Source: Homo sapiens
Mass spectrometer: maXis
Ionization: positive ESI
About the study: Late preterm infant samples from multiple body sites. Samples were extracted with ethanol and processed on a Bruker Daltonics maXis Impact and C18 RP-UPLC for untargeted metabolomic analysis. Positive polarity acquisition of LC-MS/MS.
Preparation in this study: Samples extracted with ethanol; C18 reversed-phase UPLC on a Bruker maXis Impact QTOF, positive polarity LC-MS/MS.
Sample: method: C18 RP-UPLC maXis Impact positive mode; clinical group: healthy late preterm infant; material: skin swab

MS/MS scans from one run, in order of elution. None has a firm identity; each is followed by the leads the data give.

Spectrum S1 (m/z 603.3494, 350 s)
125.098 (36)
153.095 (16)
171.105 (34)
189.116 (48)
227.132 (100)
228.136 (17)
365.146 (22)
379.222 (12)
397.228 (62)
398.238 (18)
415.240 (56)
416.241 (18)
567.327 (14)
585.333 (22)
Losses from the precursor: 2 H2O to 567.327.

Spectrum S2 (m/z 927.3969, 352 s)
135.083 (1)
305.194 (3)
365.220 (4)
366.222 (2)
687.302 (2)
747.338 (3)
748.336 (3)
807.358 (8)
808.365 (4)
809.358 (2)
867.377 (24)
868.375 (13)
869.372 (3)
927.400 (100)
Losses from the precursor: C2H4O2 to 867.377, C6H12O6 to 747.338.

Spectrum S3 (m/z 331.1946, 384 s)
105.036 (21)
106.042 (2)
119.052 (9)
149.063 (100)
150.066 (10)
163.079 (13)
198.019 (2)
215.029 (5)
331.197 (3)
Tentative formulas, best first: C17H31O4S+, score 0.22.

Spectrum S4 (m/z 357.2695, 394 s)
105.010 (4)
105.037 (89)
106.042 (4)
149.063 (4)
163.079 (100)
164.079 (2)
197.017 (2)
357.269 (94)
Tentative formulas, best first: C18H37N4OS+, score 0.33.

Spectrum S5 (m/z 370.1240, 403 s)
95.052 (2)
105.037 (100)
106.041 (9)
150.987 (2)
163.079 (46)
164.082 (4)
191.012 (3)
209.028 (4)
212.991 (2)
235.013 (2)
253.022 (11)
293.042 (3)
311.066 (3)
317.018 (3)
Not annotated.

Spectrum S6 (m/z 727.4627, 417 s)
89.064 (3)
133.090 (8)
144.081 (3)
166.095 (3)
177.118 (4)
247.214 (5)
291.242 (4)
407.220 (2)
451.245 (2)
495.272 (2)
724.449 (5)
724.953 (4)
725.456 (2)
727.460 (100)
Best ion formula, uncertain: C37H68NaO12+. This ion alone may not settle the call.

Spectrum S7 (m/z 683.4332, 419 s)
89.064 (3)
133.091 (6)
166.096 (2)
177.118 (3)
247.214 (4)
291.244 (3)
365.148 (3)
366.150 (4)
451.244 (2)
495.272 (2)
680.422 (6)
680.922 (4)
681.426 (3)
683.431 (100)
Best ion formula, uncertain: C35H64NaO11+. A better scan would help confirm this.

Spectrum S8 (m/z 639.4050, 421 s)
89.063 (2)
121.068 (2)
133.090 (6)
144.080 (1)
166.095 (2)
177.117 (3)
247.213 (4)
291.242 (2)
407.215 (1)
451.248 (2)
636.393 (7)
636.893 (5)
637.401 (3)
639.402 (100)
Best ion formula, uncertain: C33H60NaO10+. A better scan would help confirm this.

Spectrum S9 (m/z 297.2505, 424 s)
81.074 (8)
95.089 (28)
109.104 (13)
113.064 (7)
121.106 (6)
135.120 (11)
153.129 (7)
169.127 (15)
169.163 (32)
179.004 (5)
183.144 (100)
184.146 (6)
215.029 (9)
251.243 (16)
Losses from the precursor: CH2O2 to 251.243.

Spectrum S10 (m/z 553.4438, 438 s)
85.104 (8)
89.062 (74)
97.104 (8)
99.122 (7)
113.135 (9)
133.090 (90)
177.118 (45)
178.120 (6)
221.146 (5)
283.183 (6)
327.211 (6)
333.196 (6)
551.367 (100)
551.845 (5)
Best ion formula, uncertain: C28H61N2O8+. This ion alone may not settle the call. Much of the strong signal is not assigned to this ion.

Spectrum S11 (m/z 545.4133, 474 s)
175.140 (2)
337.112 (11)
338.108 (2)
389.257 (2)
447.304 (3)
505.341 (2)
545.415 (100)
Best ion formula, uncertain: C32H58NaO5+. This ion alone may not settle the call.

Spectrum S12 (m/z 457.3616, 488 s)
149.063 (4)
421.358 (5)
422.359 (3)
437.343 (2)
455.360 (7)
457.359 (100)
Best ion formula, uncertain: C30H47O3+. The selected precursor is its M+2 isotope peak.

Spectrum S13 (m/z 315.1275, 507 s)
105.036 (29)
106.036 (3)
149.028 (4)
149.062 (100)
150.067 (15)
[M+H]+ of C18H18O5; probably Diethylene glycol dibenzoate, O=C(OCCOCCOC(=O)c1ccccc1)c1ccccc1 or a near isomer. (p = 0.89).
Candidates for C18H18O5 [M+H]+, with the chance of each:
- Diethylene glycol dibenzoate, O=C(OCCOCCOC(=O)c1ccccc1)c1ccccc1, p=42%
- something else, p=58%
Fragment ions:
- 149.062 = C9H9O2+

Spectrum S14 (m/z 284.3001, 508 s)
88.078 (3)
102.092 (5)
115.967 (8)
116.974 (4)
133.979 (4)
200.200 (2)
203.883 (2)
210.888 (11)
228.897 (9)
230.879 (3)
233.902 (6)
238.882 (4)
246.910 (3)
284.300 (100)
Reads as inorganic or metal-containing ion. (p = 0.80)

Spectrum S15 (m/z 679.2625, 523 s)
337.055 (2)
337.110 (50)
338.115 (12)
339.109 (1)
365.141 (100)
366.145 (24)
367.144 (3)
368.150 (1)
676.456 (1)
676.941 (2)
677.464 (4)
Tentative formulas, best first: C33H43O15+, score 0.28.
